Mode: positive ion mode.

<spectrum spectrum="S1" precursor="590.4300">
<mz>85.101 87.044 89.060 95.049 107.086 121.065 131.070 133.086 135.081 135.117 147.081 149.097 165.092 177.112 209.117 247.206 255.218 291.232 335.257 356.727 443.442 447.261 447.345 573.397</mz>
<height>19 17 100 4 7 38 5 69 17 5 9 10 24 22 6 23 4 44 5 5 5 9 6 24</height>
<assignment>"C6H13+" "C4H7O2+" "" "C6H7O+" "C8H11+" "C8H9O+" "C6H11O3+" "" "C9H11O+" "C10H15+" "C10H11O+" "C10H13O+" "C10H13O2+" "" "C12H17O3+" "C17H27O+" "" "C19H31O2+" "" "" "" "C22H39O9+" "" ""</assignment>
</spectrum>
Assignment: Tentatively CCCCCCCCCc1ccc(OCCOCCOCCOCCOCCOCCOCCOCCO)cc1 or a related isomer (C31H56O9, [M+NH4]+). Class: Phenol ethers. tR 10.7 min.
Candidates for C31H56O9 [M+NH4]+, with the chance of each: CCCCCCCCCc1ccc(OCCOCCOCCOCCOCCOCCOCCOCCO)cc1 30% | CCCCCCC(C)(C)c1ccc(OCCOCCOCCOCCOCCOCCOCCOCCO)cc1 20% | something else 50%

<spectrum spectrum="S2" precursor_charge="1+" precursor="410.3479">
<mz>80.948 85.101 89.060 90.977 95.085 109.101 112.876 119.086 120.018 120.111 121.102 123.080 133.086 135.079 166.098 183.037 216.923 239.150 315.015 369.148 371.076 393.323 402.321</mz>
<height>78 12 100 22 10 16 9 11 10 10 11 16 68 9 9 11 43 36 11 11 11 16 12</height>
<assignment>"" "C6H13+" "" "" "C7H11+" "C8H13+" "" "C9H11+" "" "" "C9H13+" "C8H11O+" "" "" "" "" "" "C10H23O6+" "" "" "" "C21H45O6+ (loss of NH3)" ""</assignment>
</spectrum>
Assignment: Tentatively 2-[2-[2-[2-(2-undecoxyethoxy)ethoxy]ethoxy]ethoxy]ethanol, CCCCCCCCCCCOCCOCCOCCOCCOCCO or a related isomer (C21H44O6, [M+NH4]+). Class: Organooxygen compounds. A better scan would help confirm this. tR 10.7 min.
Candidates for C21H44O6 [M+NH4]+, with the chance of each: 2-[2-[2-[2-(2-undecoxyethoxy)ethoxy]ethoxy]ethoxy]ethanol, CCCCCCCCCCCOCCOCCOCCOCCOCCO 60% | CC(C)CCCCCCCCOCCOCCOCCOCCOCCO 4% | something else 36%

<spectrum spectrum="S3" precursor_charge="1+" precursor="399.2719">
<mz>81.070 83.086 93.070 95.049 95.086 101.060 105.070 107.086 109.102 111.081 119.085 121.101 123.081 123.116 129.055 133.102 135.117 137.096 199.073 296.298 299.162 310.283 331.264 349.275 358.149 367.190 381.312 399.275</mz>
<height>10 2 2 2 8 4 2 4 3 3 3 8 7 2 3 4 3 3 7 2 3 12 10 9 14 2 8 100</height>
<assignment>"C6H9+" "C6H11+" "C7H9+" "C6H7O+" "C7H11+" "C5H9O2+" "C8H9+" "C8H11+" "C8H13+" "C7H11O+" "C9H11+" "C9H13+" "C8H11O+" "C9H15+" "C6H9O3+" "C10H13+" "C10H15+" "C9H13O+" "" "" "" "" "" "" "" "" "" "C20H40NaO6+ precursor"</assignment>
</spectrum>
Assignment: Tentative composition C20H40NaO6+. This ion alone may not settle the call. tR 10.7 min.

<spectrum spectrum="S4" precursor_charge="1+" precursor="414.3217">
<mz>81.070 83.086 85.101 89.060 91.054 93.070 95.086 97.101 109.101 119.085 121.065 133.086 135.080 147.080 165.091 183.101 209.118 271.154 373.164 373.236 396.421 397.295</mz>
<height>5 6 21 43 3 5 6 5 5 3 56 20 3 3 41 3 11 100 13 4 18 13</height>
<assignment>"C6H9+" "C6H11+" "C6H13+" "" "" "C7H9+" "C7H11+" "C7H13+" "C8H13+" "" "C8H9O+" "" "" "" "C10H13O2+" "" "C12H17O3+" "C14H23O5+" "" "" "" "C23H41O5+ (loss of NH3)"</assignment>
</spectrum>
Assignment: Ion C23H44NO5+, likely [M+NH4]+ of C23H40O5; structure open. tR 10.7 min.
Candidates for C23H40O5 [M+NH4]+, with the chance of each: CCCCCCC(C)(C)c1ccc(OCCOCCOCCOCCO)cc1 30% | something else 70%

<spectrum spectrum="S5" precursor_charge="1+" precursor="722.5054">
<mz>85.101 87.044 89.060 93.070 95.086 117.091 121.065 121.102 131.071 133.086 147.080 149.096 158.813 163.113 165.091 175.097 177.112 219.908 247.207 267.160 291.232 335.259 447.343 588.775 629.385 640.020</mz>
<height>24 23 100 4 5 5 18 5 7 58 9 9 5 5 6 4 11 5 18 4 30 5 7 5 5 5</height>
<assignment>"C6H13+" "C4H7O2+" "C4H9O2+" "C7H9+" "C7H11+" "C6H13O2+" "C8H9O+" "C9H13+" "C6H11O3+" "C6H13O3+" "C10H11O+" "C10H13O+" "" "C11H15O+" "C10H13O2+" "C8H15O4+" "C8H17O4+" "" "C17H27O+" "C15H23O4+" "C19H31O2+" "C21H35O3+" "" "" "" ""</assignment>
</spectrum>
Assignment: Tentatively CCCCCCCCCc1ccc(OCCOCCOCCOCCOCCOCCOCCOCCOCCOCCOCCO)cc1 or a related isomer (C37H68O12, [M+NH4]+). Class: Phenol ethers. tR 10.6 min.
Candidates for C37H68O12 [M+NH4]+, with the chance of each: CCCCCCCCCc1ccc(OCCOCCOCCOCCOCCOCCOCCOCCOCCOCCOCCO)cc1 37% | CCCCCCC(C)(C)c1ccc(OCCOCCOCCOCCOCCOCCOCCOCCOCCOCCOCCO)cc1 11% | CCC(C)CCC(CC)c1ccc(OCCOCCOCCOCCOCCOCCOCCOCCOCCOCCOCCO)cc1 6% | something else 46%

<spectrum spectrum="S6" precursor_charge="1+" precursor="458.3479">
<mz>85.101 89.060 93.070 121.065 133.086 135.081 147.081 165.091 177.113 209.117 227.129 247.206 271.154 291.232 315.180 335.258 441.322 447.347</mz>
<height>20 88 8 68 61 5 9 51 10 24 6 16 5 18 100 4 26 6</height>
<assignment>"C6H13+" "" "C7H9+" "C8H9O+" "" "C9H11O+" "C10H11O+" "C10H13O2+" "" "C12H17O3+" "C12H19O4+" "C17H27O+" "C14H23O5+" "" "C16H27O6+" "" "C25H45O6+ (loss of NH3)" ""</assignment>
</spectrum>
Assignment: Tentatively CCCCCCCCCc1ccc(OCCOCCOCCOCCOCCO)cc1 or a related isomer (C25H44O6, [M+NH4]+). Class: Benzene and substituted derivatives. tR 10.7 min.
Candidates for C25H44O6 [M+NH4]+, with the chance of each: CCCCCCC(C)(C)c1ccc(OCCOCCOCCOCCOCCO)cc1 28% | CCCCCCCCCc1ccc(OCCOCCOCCOCCOCCO)cc1 14% | something else 58%

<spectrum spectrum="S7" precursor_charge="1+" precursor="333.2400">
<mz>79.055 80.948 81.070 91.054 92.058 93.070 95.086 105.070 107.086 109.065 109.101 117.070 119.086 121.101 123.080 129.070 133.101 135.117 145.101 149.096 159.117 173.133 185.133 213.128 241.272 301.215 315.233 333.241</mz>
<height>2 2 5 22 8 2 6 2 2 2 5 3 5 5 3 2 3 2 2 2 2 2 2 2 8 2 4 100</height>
<assignment>"C6H7+" "" "C6H9+" "C7H7+" "" "C7H9+" "C7H11+" "C8H9+" "C8H11+" "C7H9O+" "C8H13+" "C9H9+" "C9H11+" "C9H13+" "C8H11O+" "C10H9+" "C10H13+" "C10H15+" "C11H13+" "C10H13O+" "C12H15+" "C13H17+" "" "" "" "C18H30NaO2+ (loss of CH4O)" "" "C19H34NaO3+ precursor"</assignment>
</spectrum>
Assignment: A weak lead: FA 19:2;O, C19H34O3, [M+Na]+. tR 10.7 min.

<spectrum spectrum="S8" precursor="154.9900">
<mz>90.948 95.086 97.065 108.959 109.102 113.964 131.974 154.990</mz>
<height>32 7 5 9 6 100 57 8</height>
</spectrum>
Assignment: Probably not a sample metabolite as such: iron adduct ion, FeC4H7N2O+. tR 10.8 min.

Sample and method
Species: Pseudo-nitzschia delicatissima
Mass spectrometer: Q-Exactive
Study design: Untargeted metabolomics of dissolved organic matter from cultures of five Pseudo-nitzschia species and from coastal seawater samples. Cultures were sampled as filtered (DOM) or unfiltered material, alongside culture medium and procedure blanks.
Material: culture dissolved organic matter
Extract: filtered (DOM)
Project: Pseudonitzschia Metabolomes
Repository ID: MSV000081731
